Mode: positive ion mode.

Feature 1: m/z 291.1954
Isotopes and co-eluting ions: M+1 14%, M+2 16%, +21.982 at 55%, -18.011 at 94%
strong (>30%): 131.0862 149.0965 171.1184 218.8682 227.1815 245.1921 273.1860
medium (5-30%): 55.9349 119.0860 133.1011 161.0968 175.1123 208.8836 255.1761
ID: Precursor loses H2O to 273.1860. Small ions: 149.0965 C10H13O+, 133.1011 C10H13+, 131.0862 C10H11+, 119.0860 C9H11+. It comes off at 678 s. Energy setting: 32.

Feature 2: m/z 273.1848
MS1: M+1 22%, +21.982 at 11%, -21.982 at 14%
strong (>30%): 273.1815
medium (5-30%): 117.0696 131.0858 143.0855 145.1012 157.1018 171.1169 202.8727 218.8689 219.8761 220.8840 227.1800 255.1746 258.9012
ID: Precursor loses H2O to 255.1746, CH2O2 to 227.1800. Small ions: 171.1169 C13H15+, 157.1018 C12H13+, 145.1012 C11H13+, 143.0855 C11H11+, 131.0858 C10H11+, 117.0696 C9H9+. It comes off at 678 s. Energy setting: 32.

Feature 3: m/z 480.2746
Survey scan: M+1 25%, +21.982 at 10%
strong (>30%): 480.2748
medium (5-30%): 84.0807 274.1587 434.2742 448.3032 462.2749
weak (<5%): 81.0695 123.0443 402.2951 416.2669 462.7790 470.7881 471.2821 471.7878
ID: Ion formula probably C29H38NO5+. This ion alone may not settle the call. It comes off at 679 s. Energy setting: 32.

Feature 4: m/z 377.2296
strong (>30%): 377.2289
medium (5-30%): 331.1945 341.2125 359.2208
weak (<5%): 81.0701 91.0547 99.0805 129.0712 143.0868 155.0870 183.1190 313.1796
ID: Ion formula probably C20H34NaO5+. The spectrum may be mixed. It comes off at 679 s. Energy setting: 32.

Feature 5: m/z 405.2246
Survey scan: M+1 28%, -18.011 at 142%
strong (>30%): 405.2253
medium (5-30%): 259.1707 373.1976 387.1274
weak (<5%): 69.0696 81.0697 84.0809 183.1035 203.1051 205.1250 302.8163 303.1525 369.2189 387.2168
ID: Precursor loses CH4O to 373.1976. Small ions: 84.0809 C5H10N+, 81.0697 C6H9+, 69.0696 C5H9+. It comes off at 680 s. Energy setting: 32.

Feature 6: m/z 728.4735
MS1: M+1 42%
strong (>30%): 728.4728 [precursor]
medium (5-30%): 138.0906 [C8H12NO+] 152.1069 [C9H14NO+] 250.1810 [C15H24NO2+] 264.1600 [C15H22NO3+] 278.1752 [C16H24NO3+] 376.2495 [C22H34NO4+] 378.2648 [C22H36NO4+] 394.2569 710.4641 [C42H64NO8+ loss of H2O]
weak (<5%): 80.9361 110.0718 150.0915 [C9H12NO+] 468.3108 [C29H42NO4+]
ID: Ion formula probably C42H66NO9+. It comes off at 680 s. Energy setting: 32.

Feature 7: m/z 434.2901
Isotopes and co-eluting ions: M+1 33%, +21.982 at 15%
strong (>30%): 434.2906 [precursor]
medium (5-30%): 162.1270 [C11H16N+] 207.1245 208.1333 [C12H18NO2+] 288.1927 334.2003
weak (<5%): 81.0698 [C6H9+] 84.0806 [C5H10N+] 107.0728 [C7H9N+•] 132.0810 [C9H10N+] 194.1175 [C11H16NO2+] 206.1175 [C12H16NO2+] 388.2845 [C24H38NO3+ loss of CH2O2] 416.2791 [C25H38NO4+ loss of H2O]
ID: Composition C25H40NO5+; not identified further. It comes off at 680 s. Energy setting: 32.

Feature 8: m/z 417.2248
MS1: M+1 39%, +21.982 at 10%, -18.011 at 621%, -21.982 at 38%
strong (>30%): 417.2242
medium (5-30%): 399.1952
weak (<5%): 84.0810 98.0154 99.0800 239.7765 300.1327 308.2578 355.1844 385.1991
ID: Precursor loses CH4O to 385.1991. Small ions: 84.0810 C5H10N+. It comes off at 680 s. Energy setting: 32.

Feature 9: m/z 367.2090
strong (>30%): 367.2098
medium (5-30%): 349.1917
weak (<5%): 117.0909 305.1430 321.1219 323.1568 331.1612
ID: Ion formula probably C18H32NaO6+. This ion alone may not settle the call. The spectrum may be mixed. It comes off at 681 s. Energy setting: 32.

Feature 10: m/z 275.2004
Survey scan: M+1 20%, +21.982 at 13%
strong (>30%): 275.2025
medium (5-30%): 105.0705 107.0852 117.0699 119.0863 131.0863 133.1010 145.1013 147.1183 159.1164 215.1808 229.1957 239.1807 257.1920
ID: Precursor loses 2 H2O to 239.1807, CH2O2 to 229.1957. Small ions: 159.1164 C12H15+, 145.1013 C11H13+, 133.1010 C10H13+, 131.0863 C10H11+, 117.0699 C9H9+, 107.0852 C8H11+, 105.0705 C8H9+. It comes off at 681 s. Energy setting: 32.

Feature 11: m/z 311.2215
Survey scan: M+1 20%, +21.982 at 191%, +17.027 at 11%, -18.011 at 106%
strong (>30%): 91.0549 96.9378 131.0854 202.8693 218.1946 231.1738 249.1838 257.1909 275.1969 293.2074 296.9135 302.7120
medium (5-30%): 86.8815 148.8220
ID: Ion formula probably C18H31O4+. It comes off at 681 s. Energy setting: 32.

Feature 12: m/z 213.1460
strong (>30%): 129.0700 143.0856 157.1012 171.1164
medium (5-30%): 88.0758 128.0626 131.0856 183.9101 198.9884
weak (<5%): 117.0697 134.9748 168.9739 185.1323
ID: No annotation. The spectrum may be mixed. It comes off at 681 s. Energy setting: 32.

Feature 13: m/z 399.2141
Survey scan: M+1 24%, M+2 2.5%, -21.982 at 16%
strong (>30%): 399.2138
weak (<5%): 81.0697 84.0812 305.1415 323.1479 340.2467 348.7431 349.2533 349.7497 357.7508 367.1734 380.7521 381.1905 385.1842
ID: Small ions: 84.0812 C5H10N+, 81.0697 C6H9+. It comes off at 681 s. Energy setting: 32.

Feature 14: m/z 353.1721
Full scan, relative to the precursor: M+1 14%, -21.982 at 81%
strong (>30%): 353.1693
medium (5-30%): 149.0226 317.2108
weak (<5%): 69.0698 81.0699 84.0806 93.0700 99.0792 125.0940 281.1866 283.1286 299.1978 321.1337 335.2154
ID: Small ions: 93.0700 C7H9+, 84.0806 C5H10N+, 81.0699 C6H9+, 69.0698 C5H9+. It comes off at 681 s. Energy setting: 32.

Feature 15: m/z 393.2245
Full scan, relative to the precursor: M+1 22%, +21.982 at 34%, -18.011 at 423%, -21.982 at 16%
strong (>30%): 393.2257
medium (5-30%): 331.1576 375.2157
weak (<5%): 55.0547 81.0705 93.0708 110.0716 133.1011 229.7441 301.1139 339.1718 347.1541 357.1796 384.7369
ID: Composition C20H34NaO6+; not identified further. It comes off at 682 s. Energy setting: 32.

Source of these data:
Sample origin: Homo sapiens
Mass spectrometer: Thermo Q Exactive HF-X Orbitrap
Study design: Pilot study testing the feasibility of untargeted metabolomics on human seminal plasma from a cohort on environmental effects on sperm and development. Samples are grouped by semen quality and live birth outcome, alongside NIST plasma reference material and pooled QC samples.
Clinical group: low semen quality
Birth outcome: Not-live birth
Material: seminal plasma
This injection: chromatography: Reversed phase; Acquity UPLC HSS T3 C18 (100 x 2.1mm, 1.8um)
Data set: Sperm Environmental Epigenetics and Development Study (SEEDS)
